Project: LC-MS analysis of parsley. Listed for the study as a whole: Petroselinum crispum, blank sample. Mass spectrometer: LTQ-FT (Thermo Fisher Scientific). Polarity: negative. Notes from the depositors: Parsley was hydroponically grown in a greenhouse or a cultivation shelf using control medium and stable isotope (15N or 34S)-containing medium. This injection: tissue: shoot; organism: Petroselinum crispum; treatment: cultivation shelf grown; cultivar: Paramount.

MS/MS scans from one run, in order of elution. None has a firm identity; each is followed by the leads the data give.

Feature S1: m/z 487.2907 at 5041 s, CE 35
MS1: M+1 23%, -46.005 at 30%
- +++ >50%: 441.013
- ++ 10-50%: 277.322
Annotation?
Ion formula C25H43O9-; adduct and structure open. This scan alone may not settle the call. Much of the strong signal is not assigned to this ion.

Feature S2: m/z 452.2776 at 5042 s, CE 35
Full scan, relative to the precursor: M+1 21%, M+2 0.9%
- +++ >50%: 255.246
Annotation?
Ion formula C21H43NO7P-; adduct and structure open. This scan alone may not settle the call.

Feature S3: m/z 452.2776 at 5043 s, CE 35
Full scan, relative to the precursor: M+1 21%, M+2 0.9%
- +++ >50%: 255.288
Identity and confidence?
Ion formula C21H43NO7P-; adduct and structure open. This scan alone may not settle the call.

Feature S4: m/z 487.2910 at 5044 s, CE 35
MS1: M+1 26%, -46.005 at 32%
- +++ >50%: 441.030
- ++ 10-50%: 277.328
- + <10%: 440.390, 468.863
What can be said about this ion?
Ion formula C25H43O9-; adduct and structure open. This scan alone may not settle the call. Much of the strong signal is not assigned to this ion.

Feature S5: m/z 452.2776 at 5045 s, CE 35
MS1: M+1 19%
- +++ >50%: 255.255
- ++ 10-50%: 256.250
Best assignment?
Ion formula C21H43NO7P-; adduct and structure open. This scan alone may not settle the call.

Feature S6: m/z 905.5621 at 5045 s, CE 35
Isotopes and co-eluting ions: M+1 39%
- +++ >50%: 452.335
- ++ 10-50%: 371.348, 644.155, 747.566, 800.989, 859.510 [C41H81O14P2- (CH6N2 lost)], 861.570 [C41H87N2O12P2- (CO2 lost)], 877.886, 886.394, 887.648
Best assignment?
A weak lead: LPE 16:0, C21H44NO7P, [2M-H]-. This ion alone may not settle the call.

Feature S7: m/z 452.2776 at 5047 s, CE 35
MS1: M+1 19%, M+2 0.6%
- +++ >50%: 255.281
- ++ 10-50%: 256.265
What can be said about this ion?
Tentative composition C21H43NO7P-. This scan alone may not settle the call.

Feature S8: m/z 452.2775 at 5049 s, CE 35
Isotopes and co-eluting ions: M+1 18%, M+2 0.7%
- +++ >50%: 255.270 [C17H35O- (C4H8NO6P lost)], 256.252
Best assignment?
Tentative composition C21H43NO7P-. This scan alone may not settle the call.

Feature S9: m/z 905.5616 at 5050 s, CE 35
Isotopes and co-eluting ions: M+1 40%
- +++ >50%: 452.374 [C27H50NO4-]
- ++ 10-50%: 561.540, 729.497, 859.609, 886.224
- + <10%: 321.357, 574.981, 660.750, 821.502, 848.909
Best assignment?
A weak lead: LPE 16:0, C21H44NO7P, [2M-H]-. This ion alone may not settle the call.

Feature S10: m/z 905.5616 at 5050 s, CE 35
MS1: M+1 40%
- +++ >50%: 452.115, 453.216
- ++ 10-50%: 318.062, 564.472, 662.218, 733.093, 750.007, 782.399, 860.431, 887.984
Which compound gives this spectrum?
Tentative composition C42H87N2O14P2-. This ion alone may not settle the call.

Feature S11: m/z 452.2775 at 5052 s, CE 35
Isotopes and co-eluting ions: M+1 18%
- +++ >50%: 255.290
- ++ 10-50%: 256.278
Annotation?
Tentative composition C21H43NO7P-. This scan alone may not settle the call.

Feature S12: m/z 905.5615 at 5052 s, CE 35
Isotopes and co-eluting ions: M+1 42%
- +++ >50%: 452.434
- ++ 10-50%: 858.930
- + <10%: 255.211 [C19H27-], 311.168, 677.149, 743.320, 775.730, 861.599, 885.975, 887.506
Which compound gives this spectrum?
A weak lead: LPE 16:0, C21H44NO7P, [2M-H]-. This ion alone may not settle the call.

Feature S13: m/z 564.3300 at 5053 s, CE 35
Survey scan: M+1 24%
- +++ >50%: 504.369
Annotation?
Ion formula C27H51NO9P-; adduct and structure open. This scan alone may not settle the call. Much of the strong signal is not assigned to this ion.

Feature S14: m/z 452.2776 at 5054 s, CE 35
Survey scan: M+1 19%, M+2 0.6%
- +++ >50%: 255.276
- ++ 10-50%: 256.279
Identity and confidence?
Tentative composition C21H43NO7P-. This scan alone may not settle the call.

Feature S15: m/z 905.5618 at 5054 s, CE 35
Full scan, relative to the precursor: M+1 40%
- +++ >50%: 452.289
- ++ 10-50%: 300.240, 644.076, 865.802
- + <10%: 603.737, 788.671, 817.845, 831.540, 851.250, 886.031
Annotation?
A weak lead: LPE 16:0, C21H44NO7P, [2M-H]-. This ion alone may not settle the call.
